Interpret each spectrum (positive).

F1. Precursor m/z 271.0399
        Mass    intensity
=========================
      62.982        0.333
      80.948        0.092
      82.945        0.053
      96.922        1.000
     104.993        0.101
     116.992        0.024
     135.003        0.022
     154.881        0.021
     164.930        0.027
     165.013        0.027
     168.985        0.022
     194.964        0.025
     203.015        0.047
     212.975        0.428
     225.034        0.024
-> Reads as inorganic or metal-containing ion. RT 0.3 min.

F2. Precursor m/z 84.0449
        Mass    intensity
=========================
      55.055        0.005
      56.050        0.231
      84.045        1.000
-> C4H6NO+; most likely C4H5NO as [M+H]+. No structure assigned. RT 0.3 min.
Annotated peaks: 84.045 = C4H6NO+ (precursor) | 56.050 = C3H6N+ loss of CO

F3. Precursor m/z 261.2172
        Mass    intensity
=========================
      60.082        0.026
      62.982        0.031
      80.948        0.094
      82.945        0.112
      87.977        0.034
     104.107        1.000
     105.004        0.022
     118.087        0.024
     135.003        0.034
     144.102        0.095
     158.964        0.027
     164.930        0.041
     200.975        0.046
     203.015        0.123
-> By mass alone: 104.107 C5H14NO+. Ranked ion formulas (unconfirmed): C13H29N2O3+ 0.31. RT 0.3 min.

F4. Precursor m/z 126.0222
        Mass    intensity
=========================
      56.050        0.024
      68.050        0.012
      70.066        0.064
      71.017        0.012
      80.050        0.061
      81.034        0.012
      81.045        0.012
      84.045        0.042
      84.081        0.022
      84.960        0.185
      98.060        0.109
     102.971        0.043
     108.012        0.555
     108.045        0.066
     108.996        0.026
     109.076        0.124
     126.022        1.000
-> [M+H]+ of C2H7NO3S: Taurine, NCCS(=O)(=O)O. RT 0.3 min.

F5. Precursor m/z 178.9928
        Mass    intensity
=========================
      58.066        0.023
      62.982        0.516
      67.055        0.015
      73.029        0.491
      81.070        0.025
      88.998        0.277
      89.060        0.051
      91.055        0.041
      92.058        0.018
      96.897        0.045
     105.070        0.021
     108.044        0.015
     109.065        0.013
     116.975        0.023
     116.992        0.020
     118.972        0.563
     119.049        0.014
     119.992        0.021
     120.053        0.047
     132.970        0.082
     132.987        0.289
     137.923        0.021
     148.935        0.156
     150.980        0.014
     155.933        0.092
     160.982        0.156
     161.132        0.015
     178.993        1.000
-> Losses from the precursor: H2O to 160.982, CH2O2 to 132.987, C2H4O2 to 118.972. RT 0.4 min.

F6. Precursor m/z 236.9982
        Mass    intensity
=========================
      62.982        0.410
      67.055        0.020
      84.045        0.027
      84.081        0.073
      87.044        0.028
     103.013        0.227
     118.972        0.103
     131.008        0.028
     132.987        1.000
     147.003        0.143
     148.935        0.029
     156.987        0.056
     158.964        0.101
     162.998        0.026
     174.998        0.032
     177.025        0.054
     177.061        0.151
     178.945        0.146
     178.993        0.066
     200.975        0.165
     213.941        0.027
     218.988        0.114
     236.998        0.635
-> Reads as inorganic or metal-containing ion. This scan alone may not settle the call. RT 0.4 min.

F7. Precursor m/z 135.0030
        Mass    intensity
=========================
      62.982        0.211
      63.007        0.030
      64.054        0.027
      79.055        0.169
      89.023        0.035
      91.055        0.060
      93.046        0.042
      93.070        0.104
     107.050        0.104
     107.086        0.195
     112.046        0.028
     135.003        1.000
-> No confident match or formula. RT 0.4 min.

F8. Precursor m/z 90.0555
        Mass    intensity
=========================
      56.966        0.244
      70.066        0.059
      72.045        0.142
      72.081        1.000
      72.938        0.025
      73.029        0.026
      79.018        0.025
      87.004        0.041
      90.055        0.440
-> Ion formula C3H8NO2+; adduct and structure open. Much of the strong signal is not assigned to this ion. RT 0.4 min.

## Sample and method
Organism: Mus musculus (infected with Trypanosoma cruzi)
Mass spectrometer: Q Exactive
Study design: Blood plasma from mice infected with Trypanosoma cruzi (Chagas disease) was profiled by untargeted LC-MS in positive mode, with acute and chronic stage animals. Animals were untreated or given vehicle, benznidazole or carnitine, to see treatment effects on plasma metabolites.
Sample metadata: latitude and longitude as deposited: 35.19 N, 97.44 W; material: blood plasma; treatment: untreated; method: polar C18, positive mode, Q Exactive; health: acute Chagas disease; extract: methanol (100%)
Dataset: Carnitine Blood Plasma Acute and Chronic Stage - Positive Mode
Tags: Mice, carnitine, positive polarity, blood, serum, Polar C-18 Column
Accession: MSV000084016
